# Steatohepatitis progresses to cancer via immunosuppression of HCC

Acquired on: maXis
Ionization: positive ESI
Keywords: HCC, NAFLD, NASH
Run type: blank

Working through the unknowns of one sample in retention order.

Spectrum(spectrum="S1", precursor_mz=279.1592, rt_seconds=91, MZ=np.array([97.1023,115.0763,123.1203,137.1301,149.0237,150.0312,150.0994,151.1471,178.1679,191.1759,203.9421,205.0901,209.0314,210.9037,221.1095,225.0430,255.9949,266.0695]), y=np.array([0.07,0.07,0.06,0.07,1.00,0.14,0.06,0.10,0.06,0.06,0.06,0.11,0.06,0.05,0.07,0.08,0.05,0.07]), label=["C7H13+","C6H11O2+","","","C8H5O3+","","","C11H19+","","","","","","","","","",""])
Tentatively Dibutyl phthalate, CCCCOC(=O)c1ccccc1C(=O)OCCCC or a related isomer (C16H22O4, [M+H]+). Confidence 0.52.
Possible structures for C16H22O4 [M+H]+ (probability): Dibutyl phthalate, CCCCOC(=O)c1ccccc1C(=O)OCCCC (24%) | Butyl isobutyl phthalate, CCCCOC(=O)c1ccccc1C(=O)OCC(C)C (9%) | not listed (67%)

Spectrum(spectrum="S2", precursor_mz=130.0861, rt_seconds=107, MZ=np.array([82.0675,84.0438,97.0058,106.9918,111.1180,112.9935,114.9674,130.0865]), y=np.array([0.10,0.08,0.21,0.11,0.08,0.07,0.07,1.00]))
Best ion formula, uncertain: C6H12NO2+.

Spectrum(spectrum="S3", precursor_mz=279.1594, rt_seconds=163, MZ=np.array([121.0292,149.0227,155.1057,167.0344,186.9918,187.1542,190.9567,203.1049,205.0880,213.9215,220.0305,231.9287,237.0775,237.9614,249.1099,251.0288,254.1170,277.2115]), y=np.array([0.08,1.00,0.06,0.15,0.08,0.11,0.09,0.06,0.21,0.08,0.08,0.06,0.12,0.13,0.09,0.06,0.06,0.07]), label=["C7H5O2+","C8H5O3+","C9H15O2+","C8H7O4+","","","","C13H15O2+ (C3H8O2 lost)","","","","","","","C14H17O4+ (C2H6 lost)","","",""])
C16H23O4+; most likely C16H22O4 as [M+H]+. No structure assigned. Confidence 0.88.
Possible structures for C16H22O4 [M+H]+ (probability): Dibutyl phthalate, CCCCOC(=O)c1ccccc1C(=O)OCCCC (16%) | Diisobutyl phthalate, CC(C)COC(=O)c1ccccc1C(=O)OCC(C)C (5%) | Octyl hydrogen phthalate, CCCCCCCCOC(=O)c1ccccc1C(=O)O (4%) | not listed (75%)

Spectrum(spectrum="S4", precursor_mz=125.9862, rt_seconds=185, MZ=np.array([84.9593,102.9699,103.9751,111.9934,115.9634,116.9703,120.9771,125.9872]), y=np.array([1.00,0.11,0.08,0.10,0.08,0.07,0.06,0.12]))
Probably not a sample metabolite as such: calcium adduct ion, CaC3H4NO2+. Confidence 0.65.

Spectrum(spectrum="S5", precursor_mz=279.1589, rt_seconds=196, MZ=np.array([127.0460,149.0226,150.0264,151.0044,153.0877,163.1584,167.0679,187.1497,195.0312,199.1506,205.0861,215.0148,226.9625,249.9559,252.9675,255.9592,255.9928,270.1403]), y=np.array([0.19,1.00,0.08,0.07,0.10,0.10,0.07,0.10,0.10,0.09,0.22,0.10,0.10,0.10,0.14,0.08,0.08,0.13]), label=["","C8H5O3+","","","","","","C14H19+ (C2H4O4 lost)","","","C12H13O3+ (C4H10O lost)","","","","","","",""])
Tentatively Dibutyl phthalate, CCCCOC(=O)c1ccccc1C(=O)OCCCC or a related isomer (C16H22O4, [M+H]+). Confidence 0.61.
Possible structures for C16H22O4 [M+H]+ (probability): Dibutyl phthalate, CCCCOC(=O)c1ccccc1C(=O)OCCCC (30%) | Dibutyl terephthalate, CCCCOC(=O)c1ccc(C(=O)OCCCC)cc1 (4%) | Diisobutyl phthalate, CC(C)COC(=O)c1ccccc1C(=O)OCC(C)C (3%) | not listed (63%)

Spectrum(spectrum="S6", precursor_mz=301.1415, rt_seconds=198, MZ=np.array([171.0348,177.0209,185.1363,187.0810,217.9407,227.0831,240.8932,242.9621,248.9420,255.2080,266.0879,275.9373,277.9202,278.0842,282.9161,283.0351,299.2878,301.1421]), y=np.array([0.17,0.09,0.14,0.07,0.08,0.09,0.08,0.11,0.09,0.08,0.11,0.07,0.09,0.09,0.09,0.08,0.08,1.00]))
Composition C16H22NaO4+; not identified further. Another ion of the same compound would help confirm this.

Spectrum(spectrum="S7", precursor_mz=279.1589, rt_seconds=228, MZ=np.array([81.0719,95.0890,97.1015,122.9887,123.0776,149.0224,154.0275,163.0505,194.0279,202.9974,205.0977,208.0533,213.9241,231.0212,239.9406,242.9881,246.2232,273.0034]), y=np.array([0.11,0.09,0.07,0.09,0.09,1.00,0.08,0.11,0.07,0.19,0.11,0.11,0.05,0.09,0.08,0.06,0.07,0.10]), label=["","","C7H13+","","","C8H5O3+","","","","","","","","","","","",""])
C16H23O4+; most likely C16H22O4 as [M+H]+. No structure assigned. Confidence 0.81.
Possible structures for C16H22O4 [M+H]+ (probability): Dibutyl phthalate, CCCCOC(=O)c1ccccc1C(=O)OCCCC (15%) | not listed (85%)

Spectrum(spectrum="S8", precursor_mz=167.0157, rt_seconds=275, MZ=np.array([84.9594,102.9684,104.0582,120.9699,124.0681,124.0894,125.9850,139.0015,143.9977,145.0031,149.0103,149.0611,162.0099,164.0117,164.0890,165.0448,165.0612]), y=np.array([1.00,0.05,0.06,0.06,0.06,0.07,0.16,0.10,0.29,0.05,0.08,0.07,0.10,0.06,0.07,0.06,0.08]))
Probably not a sample metabolite as such: manganese adduct ion, MnC6H10NO+. Confidence 0.63.

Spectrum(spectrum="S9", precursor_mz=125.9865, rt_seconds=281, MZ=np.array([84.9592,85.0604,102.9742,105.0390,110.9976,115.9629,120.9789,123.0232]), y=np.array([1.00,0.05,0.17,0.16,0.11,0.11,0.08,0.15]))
Probably not a sample metabolite as such: calcium adduct ion, CaC3H4NO2+. Confidence 0.65.

Spectrum(spectrum="S10", precursor_mz=279.1596, rt_seconds=292, MZ=np.array([121.0282,149.0247,159.0071,161.1339,173.1336,177.0142,179.1414,205.0838,208.9503,219.1028,233.9263,234.1344,237.0307,246.0810,250.2107,252.9218,255.9545,273.1257]), y=np.array([0.10,1.00,0.08,0.06,0.09,0.08,0.12,0.34,0.08,0.12,0.07,0.08,0.07,0.15,0.09,0.07,0.07,0.11]), label=["C7H5O2+","C8H5O3+","","C12H17+","C13H17+","","C12H19O+","C12H13O3+ (C4H10O lost)","","C13H15O3+ (C3H8O lost)","","","","","","","",""])
Tentatively Dibutyl phthalate, CCCCOC(=O)c1ccccc1C(=O)OCCCC or a related isomer (C16H22O4, [M+H]+). Confidence 0.52.
Possible structures for C16H22O4 [M+H]+ (probability): Dibutyl phthalate, CCCCOC(=O)c1ccccc1C(=O)OCCCC (18%) | Diisobutyl phthalate, CC(C)COC(=O)c1ccccc1C(=O)OCC(C)C (4%) | not listed (78%)

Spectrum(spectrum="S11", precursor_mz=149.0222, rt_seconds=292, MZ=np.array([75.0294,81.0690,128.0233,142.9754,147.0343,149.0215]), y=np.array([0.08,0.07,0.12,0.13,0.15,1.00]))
Best ion formula, uncertain: C8H5O3+. Possibly formed in the source.

Spectrum(spectrum="S12", precursor_mz=255.1600, rt_seconds=315, MZ=np.array([104.9697,109.1053,124.0898,135.1226,137.0992,151.1096,160.9782,167.1372,190.9607,191.1451,192.1447,195.1371,196.1405,237.0338,237.1486,249.1037,249.9446,255.1596]), y=np.array([0.05,0.05,0.06,0.05,0.06,0.06,0.07,0.06,0.05,0.08,0.06,1.00,0.08,0.07,0.11,0.06,0.07,0.75]), label=["","","","","","","","","","","","C12H19O2+ (C2H4O2 lost)","","","C14H21O3+ (H2O lost)","","","C14H23O4+ (precursor)"])
Best ion formula, uncertain: C14H23O4+. This scan alone may not settle the call. Confidence 0.75.

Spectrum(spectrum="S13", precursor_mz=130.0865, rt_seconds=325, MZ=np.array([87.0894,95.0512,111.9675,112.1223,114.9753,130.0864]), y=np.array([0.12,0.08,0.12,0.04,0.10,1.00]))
Best ion formula, uncertain: C6H12NO2+.

Spectrum(spectrum="S14", precursor_mz=279.1591, rt_seconds=329, MZ=np.array([84.0774,94.0556,122.0432,131.0138,149.0231,155.9980,167.0362,169.9359,174.8986,195.9100,205.0833,213.9269,231.9339,240.0306,245.0990,248.0823,249.0965,257.1227]), y=np.array([0.09,0.10,0.07,0.08,1.00,0.13,0.09,0.10,0.07,0.09,0.22,0.15,0.12,0.07,0.07,0.06,0.06,0.10]), label=["","","","","C8H5O3+","","","","","","","","","","","","",""])
Tentatively Dibutyl phthalate, CCCCOC(=O)c1ccccc1C(=O)OCCCC or a related isomer (C16H22O4, [M+H]+). Confidence 0.52.
Possible structures for C16H22O4 [M+H]+ (probability): Dibutyl phthalate, CCCCOC(=O)c1ccccc1C(=O)OCCCC (24%) | Diisobutyl phthalate, CC(C)COC(=O)c1ccccc1C(=O)OCC(C)C (4%) | not listed (72%)

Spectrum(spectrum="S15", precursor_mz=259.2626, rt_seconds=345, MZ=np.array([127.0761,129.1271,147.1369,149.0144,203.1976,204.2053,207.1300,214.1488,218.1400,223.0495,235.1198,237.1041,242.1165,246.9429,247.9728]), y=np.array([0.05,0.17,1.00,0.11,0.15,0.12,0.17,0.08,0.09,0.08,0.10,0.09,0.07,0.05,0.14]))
Fragments with one fitting formula: 147.1369 C8H19O2+. Ranked ion formulas (unconfirmed): C16H35O2+ (score 0.08, explains 30%).

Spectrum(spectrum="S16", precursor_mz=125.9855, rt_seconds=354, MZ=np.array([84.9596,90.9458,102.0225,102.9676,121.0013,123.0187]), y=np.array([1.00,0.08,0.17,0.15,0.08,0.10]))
Probably not a sample metabolite as such: calcium adduct ion, CaC3H4NO2+. Confidence 0.65.

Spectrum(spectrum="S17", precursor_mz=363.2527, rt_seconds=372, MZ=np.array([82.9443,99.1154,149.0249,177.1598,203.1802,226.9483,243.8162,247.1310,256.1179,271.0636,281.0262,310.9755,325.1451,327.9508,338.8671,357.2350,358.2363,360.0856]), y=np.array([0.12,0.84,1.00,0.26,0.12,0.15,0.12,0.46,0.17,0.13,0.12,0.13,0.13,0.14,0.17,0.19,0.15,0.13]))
Best ion formula, uncertain: C22H35O4+. Much of the strong signal is not assigned to this ion.

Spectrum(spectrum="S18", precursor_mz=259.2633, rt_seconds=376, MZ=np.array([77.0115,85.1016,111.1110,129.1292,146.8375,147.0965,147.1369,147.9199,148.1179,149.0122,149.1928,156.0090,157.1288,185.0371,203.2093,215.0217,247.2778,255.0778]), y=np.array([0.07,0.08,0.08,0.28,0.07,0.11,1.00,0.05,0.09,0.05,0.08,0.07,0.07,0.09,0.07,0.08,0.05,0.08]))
Fragments with one fitting formula: 147.1369 C8H19O2+, 85.1016 C6H13+.

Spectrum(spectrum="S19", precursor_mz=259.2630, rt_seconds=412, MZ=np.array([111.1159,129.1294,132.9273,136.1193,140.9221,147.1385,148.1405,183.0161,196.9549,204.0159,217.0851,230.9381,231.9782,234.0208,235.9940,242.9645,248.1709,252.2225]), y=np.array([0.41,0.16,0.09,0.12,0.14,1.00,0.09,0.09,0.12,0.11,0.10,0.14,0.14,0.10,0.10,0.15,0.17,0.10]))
Fragments with one fitting formula: 147.1385 C8H19O2+.

Spectrum(spectrum="S20", precursor_mz=279.1593, rt_seconds=425, MZ=np.array([80.9476,82.9451,93.0331,126.0303,140.9977,146.9700,149.0230,149.1339,167.0412,190.0414,191.0804,205.0838,213.9230,222.1311,230.0796,236.9247,254.0397,267.9554]), y=np.array([0.10,0.08,0.12,0.10,0.09,0.10,1.00,0.17,0.14,0.09,0.13,0.12,0.09,0.14,0.10,0.09,0.10,0.14]), label=["","","C6H5O+","","","","C8H5O3+","C11H17+","","","","C12H13O3+ (C4H10O lost)","","","","","",""])
Tentatively Dibutyl phthalate, CCCCOC(=O)c1ccccc1C(=O)OCCCC or a related isomer (C16H22O4, [M+H]+). Likely class: Benzene and substituted derivatives. Confidence 0.52.
Possible structures for C16H22O4 [M+H]+ (probability): Dibutyl phthalate, CCCCOC(=O)c1ccccc1C(=O)OCCCC (24%) | Butyl isobutyl phthalate, CCCCOC(=O)c1ccccc1C(=O)OCC(C)C (9%) | Diisobutyl phthalate, CC(C)COC(=O)c1ccccc1C(=O)OCC(C)C (3%) | Octyl hydrogen phthalate, CCCCCCCCOC(=O)c1ccccc1C(=O)O (3%) | not listed (61%)

Spectrum(spectrum="S21", precursor_mz=259.2623, rt_seconds=469, MZ=np.array([111.1159,129.1275,130.1334,136.9229,147.1374,148.1405,177.0458,185.0294,192.9032,194.9802,199.9553,203.2003,225.1517,236.0376,237.1455,250.2574,251.9483,255.0109]), y=np.array([0.25,0.27,0.07,0.08,1.00,0.12,0.10,0.10,0.07,0.07,0.11,0.17,0.09,0.09,0.10,0.08,0.09,0.08]), label=["C8H15+","C8H17O+","","","C8H19O2+","","","","","","","C12H27O2+ (C4H8 lost)","","","","","",""])
Best ion formula, uncertain: C16H35O2+. Confidence 0.57.

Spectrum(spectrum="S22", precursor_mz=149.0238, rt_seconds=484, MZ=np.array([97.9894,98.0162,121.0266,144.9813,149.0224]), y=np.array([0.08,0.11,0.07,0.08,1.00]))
Best ion formula, uncertain: C8H5O3+. Possibly formed in the source.

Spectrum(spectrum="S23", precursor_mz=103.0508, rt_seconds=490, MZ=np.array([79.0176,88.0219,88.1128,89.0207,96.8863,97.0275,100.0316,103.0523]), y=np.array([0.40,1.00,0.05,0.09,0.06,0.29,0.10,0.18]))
Best ion formula, uncertain: C3H7N2O2+. Much of the strong signal is not assigned to this ion.

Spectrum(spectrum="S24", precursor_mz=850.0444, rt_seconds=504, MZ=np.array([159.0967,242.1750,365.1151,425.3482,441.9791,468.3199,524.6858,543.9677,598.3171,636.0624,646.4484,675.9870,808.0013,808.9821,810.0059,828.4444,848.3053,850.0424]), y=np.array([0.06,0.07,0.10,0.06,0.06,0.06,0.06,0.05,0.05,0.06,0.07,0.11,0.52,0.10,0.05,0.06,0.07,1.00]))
Losses from the precursor: C3H6 to 808.0013.

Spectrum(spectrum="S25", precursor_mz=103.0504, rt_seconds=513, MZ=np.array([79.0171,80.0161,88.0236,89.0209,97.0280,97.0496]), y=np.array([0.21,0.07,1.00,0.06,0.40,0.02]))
Best ion formula, uncertain: C3H7N2O2+. Much of the strong signal is not assigned to this ion.
